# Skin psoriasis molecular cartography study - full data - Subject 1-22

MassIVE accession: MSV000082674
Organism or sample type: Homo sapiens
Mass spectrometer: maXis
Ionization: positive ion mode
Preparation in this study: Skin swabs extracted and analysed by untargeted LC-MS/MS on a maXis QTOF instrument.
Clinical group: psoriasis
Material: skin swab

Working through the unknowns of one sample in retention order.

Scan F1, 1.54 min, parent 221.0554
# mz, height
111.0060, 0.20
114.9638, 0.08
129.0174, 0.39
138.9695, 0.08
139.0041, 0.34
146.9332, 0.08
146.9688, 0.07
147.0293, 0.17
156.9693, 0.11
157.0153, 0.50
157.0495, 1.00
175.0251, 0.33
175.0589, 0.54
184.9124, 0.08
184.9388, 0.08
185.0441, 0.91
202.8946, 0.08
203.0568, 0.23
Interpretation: Ion formula probably C10H9N2O4+.

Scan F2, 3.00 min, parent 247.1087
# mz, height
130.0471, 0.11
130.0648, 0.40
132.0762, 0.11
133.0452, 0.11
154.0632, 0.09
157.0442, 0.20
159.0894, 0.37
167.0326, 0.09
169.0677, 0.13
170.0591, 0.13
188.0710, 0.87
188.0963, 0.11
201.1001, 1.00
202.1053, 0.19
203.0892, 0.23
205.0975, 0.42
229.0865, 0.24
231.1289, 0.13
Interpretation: Ion formula probably C13H20KO2+. This ion alone may not settle the call. Much of the strong signal is not assigned to this ion.

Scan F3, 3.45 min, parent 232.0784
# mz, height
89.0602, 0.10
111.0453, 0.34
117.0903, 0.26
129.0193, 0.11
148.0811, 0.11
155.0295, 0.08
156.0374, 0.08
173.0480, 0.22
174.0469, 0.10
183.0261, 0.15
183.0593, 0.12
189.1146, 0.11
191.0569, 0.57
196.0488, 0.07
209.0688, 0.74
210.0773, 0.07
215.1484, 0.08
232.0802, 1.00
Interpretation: By mass alone: 89.0602 C4H9O2+. Formula: undetermined. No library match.
